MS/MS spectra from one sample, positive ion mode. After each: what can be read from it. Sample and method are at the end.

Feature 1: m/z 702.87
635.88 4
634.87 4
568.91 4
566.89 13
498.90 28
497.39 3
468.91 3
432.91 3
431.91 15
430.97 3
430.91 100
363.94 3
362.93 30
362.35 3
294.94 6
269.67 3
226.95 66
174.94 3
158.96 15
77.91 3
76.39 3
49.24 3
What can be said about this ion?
Reads as salt cluster ion (C10H6O16F6Na9+). A better scan would help confirm this. Estimated probability 0.79. Retention 10.7 min.

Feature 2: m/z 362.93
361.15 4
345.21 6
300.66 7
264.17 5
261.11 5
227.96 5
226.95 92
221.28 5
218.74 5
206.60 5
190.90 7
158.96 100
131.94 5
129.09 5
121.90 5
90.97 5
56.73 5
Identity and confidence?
Reads as inorganic or metal-containing ion. A better scan would help confirm this. Estimated probability 0.72. Retention 11.6 min.

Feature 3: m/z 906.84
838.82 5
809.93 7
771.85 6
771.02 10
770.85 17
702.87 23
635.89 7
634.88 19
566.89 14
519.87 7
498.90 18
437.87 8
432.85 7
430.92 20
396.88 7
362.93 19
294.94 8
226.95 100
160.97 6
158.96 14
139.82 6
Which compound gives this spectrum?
Reads as salt cluster ion (C13H13O26Na14+). A better scan would help confirm this. Estimated probability 0.81. Retention 10.5 min.

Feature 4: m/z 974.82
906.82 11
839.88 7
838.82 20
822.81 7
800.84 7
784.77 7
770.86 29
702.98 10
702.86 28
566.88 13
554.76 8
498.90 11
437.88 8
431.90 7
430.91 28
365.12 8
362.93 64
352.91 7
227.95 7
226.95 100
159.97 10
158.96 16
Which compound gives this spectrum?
Tentative composition C63H108NO6+. A better scan would help confirm this. Retention 11.4 min.

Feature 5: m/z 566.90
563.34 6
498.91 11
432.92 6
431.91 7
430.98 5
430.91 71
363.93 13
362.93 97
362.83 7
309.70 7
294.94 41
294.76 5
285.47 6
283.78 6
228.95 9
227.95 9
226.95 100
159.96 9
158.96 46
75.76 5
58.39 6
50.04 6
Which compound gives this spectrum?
Reads as inorganic or metal-containing ion. A better scan would help confirm this. Estimated probability 0.71. Retention 11.9 min.

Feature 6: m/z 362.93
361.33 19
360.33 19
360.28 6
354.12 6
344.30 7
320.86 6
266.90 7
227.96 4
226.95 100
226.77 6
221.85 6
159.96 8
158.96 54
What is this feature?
Reads as inorganic or metal-containing ion. A better scan would help confirm this. Estimated probability 0.66. Retention 10.6 min.

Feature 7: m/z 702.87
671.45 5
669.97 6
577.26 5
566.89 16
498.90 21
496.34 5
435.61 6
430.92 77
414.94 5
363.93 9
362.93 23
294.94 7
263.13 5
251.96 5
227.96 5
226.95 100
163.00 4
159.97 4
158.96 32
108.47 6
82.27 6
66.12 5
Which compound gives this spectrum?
Reads as salt cluster ion (C10H6O16F6Na9+). A better scan would help confirm this. Estimated probability 0.84. Retention 11.8 min.

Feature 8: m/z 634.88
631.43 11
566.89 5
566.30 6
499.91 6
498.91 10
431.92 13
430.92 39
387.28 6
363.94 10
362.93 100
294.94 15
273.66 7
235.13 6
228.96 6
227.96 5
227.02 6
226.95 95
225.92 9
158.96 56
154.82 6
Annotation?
Reads as inorganic or metal-containing ion. A better scan would help confirm this. Estimated probability 0.74. Retention 11.9 min.

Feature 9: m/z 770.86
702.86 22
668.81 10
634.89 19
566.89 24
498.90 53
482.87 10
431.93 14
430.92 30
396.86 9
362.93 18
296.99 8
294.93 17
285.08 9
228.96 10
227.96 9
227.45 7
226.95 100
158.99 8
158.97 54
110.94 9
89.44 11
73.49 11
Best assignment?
Reads as salt cluster ion (C11H7O18F6Na10+). A better scan would help confirm this. Estimated probability 0.79. Retention 11.2 min.

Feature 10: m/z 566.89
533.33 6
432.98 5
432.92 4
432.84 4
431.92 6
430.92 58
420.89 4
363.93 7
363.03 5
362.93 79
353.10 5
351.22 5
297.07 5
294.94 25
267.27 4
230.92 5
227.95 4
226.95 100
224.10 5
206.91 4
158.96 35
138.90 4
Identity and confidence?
Reads as inorganic or metal-containing ion. A better scan would help confirm this. Estimated probability 0.54. Retention 10.9 min.

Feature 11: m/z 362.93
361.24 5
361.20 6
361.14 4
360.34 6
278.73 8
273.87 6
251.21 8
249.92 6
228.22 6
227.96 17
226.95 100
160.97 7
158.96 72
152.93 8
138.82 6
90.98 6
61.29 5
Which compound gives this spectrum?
Reads as inorganic or metal-containing ion. A better scan would help confirm this. Estimated probability 0.75. Retention 11.1 min.

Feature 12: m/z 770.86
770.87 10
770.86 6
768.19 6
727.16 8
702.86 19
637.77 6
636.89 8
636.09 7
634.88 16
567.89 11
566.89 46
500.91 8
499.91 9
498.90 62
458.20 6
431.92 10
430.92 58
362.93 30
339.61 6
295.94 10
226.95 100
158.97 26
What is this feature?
Reads as salt cluster ion (C11H7O18F6Na10+). A better scan would help confirm this. Estimated probability 0.69. Retention 11.8 min.

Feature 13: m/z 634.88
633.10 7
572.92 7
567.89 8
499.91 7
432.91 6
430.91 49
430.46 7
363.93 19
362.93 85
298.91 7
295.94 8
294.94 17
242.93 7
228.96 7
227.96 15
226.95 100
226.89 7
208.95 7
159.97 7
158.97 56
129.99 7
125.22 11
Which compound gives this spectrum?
Reads as inorganic or metal-containing ion. A better scan would help confirm this. Estimated probability 0.74. Retention 11.4 min.

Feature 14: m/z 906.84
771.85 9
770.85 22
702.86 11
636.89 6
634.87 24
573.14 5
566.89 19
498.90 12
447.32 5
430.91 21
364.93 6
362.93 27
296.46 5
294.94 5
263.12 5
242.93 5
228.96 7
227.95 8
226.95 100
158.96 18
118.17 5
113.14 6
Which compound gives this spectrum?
Reads as salt cluster ion (C13H13O26Na14+). A better scan would help confirm this. Estimated probability 0.82. Retention 12.1 min.

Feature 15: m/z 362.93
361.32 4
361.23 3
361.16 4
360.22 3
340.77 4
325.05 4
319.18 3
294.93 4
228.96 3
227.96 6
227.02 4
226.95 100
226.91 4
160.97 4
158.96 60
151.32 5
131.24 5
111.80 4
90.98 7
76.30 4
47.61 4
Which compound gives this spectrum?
Reads as inorganic or metal-containing ion. A better scan would help confirm this. Estimated probability 0.61. Retention 12.1 min.

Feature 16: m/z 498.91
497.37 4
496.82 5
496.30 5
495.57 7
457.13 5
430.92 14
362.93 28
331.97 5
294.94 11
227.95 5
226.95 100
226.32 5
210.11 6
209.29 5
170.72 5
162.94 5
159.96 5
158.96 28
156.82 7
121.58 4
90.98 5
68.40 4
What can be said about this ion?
Reads as inorganic or metal-containing ion. A better scan would help confirm this. Estimated probability 0.58. Retention 12.5 min.

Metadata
Instrument: maXis
Preparation in this study: Compounds in DMSO at 10 mM, pooled from plate wells, analysed by LC-MS/MS on a maXis qTOF.
Material: pooled drug library compounds in DMSO
Source collection: NIH clinical collection plate
Run type: standard
Extract: DMSO
Data set: FDA(Selleckchemicals) NIHcollectionIandII
Repository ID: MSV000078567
